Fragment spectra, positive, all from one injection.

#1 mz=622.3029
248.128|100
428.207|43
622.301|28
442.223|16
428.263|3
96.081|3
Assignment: Candidate ion formulas, none certain: C30H49NNaO9S+ (score 0.37, explains 79%). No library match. Eluted at 5.7 min.

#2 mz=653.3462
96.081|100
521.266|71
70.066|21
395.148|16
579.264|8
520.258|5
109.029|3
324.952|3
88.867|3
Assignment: Small ions: 96.081 C6H10N+. Candidate ion formulas, none certain: C33H53N2O9S+ (score 0.12, explains 80%). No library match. Eluted at 5.7 min.

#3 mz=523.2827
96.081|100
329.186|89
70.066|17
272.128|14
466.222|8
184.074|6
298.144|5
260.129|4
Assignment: Small ions: 96.081 C6H10N+. Candidate ion formulas, none certain: C27H43N2O6S+ (score 0.10, explains 70%). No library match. Eluted at 5.7 min.

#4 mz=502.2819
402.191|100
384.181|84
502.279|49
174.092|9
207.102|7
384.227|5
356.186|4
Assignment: Candidate ion formulas, none certain: C28H40NO7+ (score 0.10, explains 63%). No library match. Eluted at 5.9 min.

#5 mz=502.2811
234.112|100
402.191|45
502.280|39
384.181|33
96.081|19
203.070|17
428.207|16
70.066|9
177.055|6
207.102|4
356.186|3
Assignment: Small ions: 96.081 C6H10N+. Candidate ion formulas, none certain: C28H40NO7+ (score 0.42, explains 87%). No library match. Eluted at 5.9 min.

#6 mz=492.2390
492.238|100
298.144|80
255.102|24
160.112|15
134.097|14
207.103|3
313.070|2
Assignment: Small ions: 160.112 C11H14N+, 134.097 C9H12N+. Candidate ion formulas, none certain: C29H34NO6+ (score 0.48, explains 76%). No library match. Eluted at 5.8 min.

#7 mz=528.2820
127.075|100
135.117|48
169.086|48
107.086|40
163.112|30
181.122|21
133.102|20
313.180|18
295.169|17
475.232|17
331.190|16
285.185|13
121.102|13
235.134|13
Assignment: Ion C26H42NO10+, likely [M+NH4]+ of C26H38O10; structure open. A better scan would help confirm this. (p = 0.74). Eluted at 5.8 min.
Peak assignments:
- 285.185 C19H25O2+
- 235.134 C14H19O3+
- 181.122 C11H17O2+
- 169.086 C9H13O3+
- 163.112 C11H15O+
- 135.117 C10H15+
- 133.102 C10H13+
- 127.075 C7H11O2+
- 121.102 C9H13+
- 107.086 C8H11+

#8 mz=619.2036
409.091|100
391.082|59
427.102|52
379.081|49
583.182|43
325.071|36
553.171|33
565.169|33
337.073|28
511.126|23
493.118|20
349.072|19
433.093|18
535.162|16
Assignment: Ion C30H35O14+, likely [M+H]+ of C30H34O14; structure open. Eluted at 5.7 min.

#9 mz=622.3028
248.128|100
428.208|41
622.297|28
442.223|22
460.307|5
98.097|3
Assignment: Candidate ion formulas, none certain: C35H44NO9+ (score 0.14, explains 67%). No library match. Eluted at 5.7 min.

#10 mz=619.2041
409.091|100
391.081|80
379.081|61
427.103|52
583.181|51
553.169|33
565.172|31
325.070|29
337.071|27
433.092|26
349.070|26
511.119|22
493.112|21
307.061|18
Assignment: Ion C30H35O14+, likely [M+H]+ of C30H34O14; structure open. (p = 0.89). Eluted at 5.6 min.
Peak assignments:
- 583.181 C30H31O12+ (loss of 2 H2O)
- 565.172 C30H29O11+ (loss of 3 H2O)
- 427.103 C22H19O9+ (loss of C8H16O5)
- 409.091 C22H17O8+
- 379.081 C21H15O7+
- 337.071 C19H13O6+
- 325.070 C18H13O6+
- 307.061 C18H11O5+

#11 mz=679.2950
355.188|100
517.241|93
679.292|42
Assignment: Ion formula probably C32H48NaO14+. (p = 0.78). Eluted at 5.9 min.
Peak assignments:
- 679.292 precursor
- 517.241 C26H38NaO9+ (loss of C6H10O5)
- 355.188 C20H28NaO4+
Ranked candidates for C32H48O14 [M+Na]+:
- CC(C)c1cc2c(c(O)c1OC1OC(CO)C(O)C(O)C1O)C1(C)CCCC(C)(C(=O)OC3OC(CO)C(O)C(O)C3O)C1CC2, p=11%
- something else, p=89%

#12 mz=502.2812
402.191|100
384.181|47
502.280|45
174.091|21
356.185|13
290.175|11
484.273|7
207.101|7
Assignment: Candidate ion formulas, none certain: C28H40NO7+ (score 0.75, explains 79%). The first would be C28H39NO7 as [M+H]+. Assuming C28H40NO7+: fragments: 402.191 C22H28NO6+, 384.181 C22H26NO5+, 356.185 C21H26NO4+, 290.175 C17H24NO3+, 207.101 C12H15O3+, 174.091 C11H12NO+. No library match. Eluted at 5.8 min.

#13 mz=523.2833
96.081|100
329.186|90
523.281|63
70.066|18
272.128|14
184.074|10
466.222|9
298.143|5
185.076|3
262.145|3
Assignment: Small ions: 96.081 C6H10N+, 70.066 C4H8N+. Possible markers: 70.066 (proline immonium). No confident formula. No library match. Eluted at 5.8 min.

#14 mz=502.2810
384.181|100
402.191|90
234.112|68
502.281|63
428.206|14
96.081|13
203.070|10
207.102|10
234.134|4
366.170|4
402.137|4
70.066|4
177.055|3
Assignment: Small ions: 96.081 C6H10N+. Candidate ion formulas, none certain: C28H40NO7+ (score 0.40, explains 68%). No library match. Eluted at 5.9 min.

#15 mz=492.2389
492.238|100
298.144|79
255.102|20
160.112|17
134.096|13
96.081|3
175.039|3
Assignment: Candidate ion formulas, none certain: C29H34NO6+ (score 0.66, explains 79%). The first would be C29H33NO6 as [M+H]+. Assuming C29H34NO6+: main product ions: 298.144 C18H20NO3+, 255.102 C16H15O3+, 160.112 C11H14N+, 134.096 C9H12N+. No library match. Eluted at 5.7 min.

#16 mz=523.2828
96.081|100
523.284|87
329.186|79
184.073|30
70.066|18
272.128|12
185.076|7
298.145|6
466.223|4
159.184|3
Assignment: Small ions: 96.081 C6H10N+, 70.066 C4H8N+. Possible markers: 70.066 (proline immonium). No confident formula. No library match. Eluted at 5.9 min.

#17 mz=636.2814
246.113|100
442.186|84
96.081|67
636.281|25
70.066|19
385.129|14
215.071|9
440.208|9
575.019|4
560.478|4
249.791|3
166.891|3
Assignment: Small ions: 96.081 C6H10N+. Candidate ion formulas, none certain: C35H42NO10+ (score 0.45, explains 73%). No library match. Eluted at 5.7 min.

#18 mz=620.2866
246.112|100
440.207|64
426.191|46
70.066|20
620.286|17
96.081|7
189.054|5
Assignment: Small ions: 96.081 C6H10N+. Candidate ion formulas, none certain: C35H42NO9+ (score 0.43, explains 75%). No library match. Eluted at 5.9 min.

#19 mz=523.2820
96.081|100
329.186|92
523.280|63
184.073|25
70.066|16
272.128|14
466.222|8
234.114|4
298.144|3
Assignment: Small ions: 96.081 C6H10N+, 70.066 C4H8N+. Possible markers: 70.066 (proline immonium). No confident formula. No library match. Eluted at 5.9 min.

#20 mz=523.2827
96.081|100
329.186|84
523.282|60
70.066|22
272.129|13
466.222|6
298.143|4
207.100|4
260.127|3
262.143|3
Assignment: Small ions: 96.081 C6H10N+, 70.066 C4H8N+. Possible markers: 70.066 (proline immonium). No confident formula. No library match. Eluted at 5.7 min.

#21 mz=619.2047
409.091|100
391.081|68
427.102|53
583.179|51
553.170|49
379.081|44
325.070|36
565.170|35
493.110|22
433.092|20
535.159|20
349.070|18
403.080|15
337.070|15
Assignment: Ion C30H35O14+, likely [M+H]+ of C30H34O14; structure open. Eluted at 5.8 min.

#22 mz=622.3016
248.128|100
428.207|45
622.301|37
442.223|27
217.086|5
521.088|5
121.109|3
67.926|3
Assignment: Candidate ion formulas, none certain: C35H44NO9+ (score 0.44, explains 81%). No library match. Eluted at 5.9 min.

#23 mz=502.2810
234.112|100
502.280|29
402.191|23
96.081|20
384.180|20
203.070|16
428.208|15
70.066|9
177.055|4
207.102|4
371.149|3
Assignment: Small ions: 96.081 C6H10N+. Candidate ion formulas, none certain: C28H40NO7+ (score 0.46, explains 78%). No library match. Eluted at 5.9 min.

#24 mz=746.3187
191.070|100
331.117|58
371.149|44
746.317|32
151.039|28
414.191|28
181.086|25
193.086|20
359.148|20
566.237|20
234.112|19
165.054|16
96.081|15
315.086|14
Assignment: Small ions: 96.081 C6H10N+. No confident formula. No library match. Eluted at 5.7 min.

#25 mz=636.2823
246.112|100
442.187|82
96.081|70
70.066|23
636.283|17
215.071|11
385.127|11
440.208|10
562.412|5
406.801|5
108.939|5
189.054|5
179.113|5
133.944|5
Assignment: Small ions: 96.081 C6H10N+. Candidate ion formulas, none certain: C30H47NNaO10S+ (score 0.14, explains 71%). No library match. Eluted at 5.6 min.

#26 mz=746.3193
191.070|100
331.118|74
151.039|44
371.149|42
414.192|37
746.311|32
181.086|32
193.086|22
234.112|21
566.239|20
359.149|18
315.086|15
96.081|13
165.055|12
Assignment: Small ions: 96.081 C6H10N+. Candidate ion formulas, none certain: C41H48NO12+ (score 0.09, explains 92%). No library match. Eluted at 5.7 min.

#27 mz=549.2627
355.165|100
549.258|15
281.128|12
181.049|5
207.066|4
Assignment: Candidate ion formulas, none certain: C28H41N2O7S+ (score 0.52, explains 89%). Assuming C28H41N2O7S+: assigned ions: 355.165 C20H23N2O4+, 281.128 C17H17N2O2+, 181.049 C9H9O4+. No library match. Eluted at 5.7 min.

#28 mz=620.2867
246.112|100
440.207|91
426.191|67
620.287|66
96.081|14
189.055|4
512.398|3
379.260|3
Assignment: Small ions: 96.081 C6H10N+. Candidate ion formulas, none certain: C35H42NO9+ (score 0.26, explains 88%). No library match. Eluted at 5.9 min.

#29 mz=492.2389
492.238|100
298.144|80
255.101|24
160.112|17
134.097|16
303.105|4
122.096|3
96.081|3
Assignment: Small ions: 160.112 C11H14N+, 134.097 C9H12N+. No confident formula. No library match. Eluted at 5.7 min.

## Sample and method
Sample origin: Areca catechu
Instrument: Orbitrap Fusion
Material: leaf
Setting: botanical garden, adult live plants
Study: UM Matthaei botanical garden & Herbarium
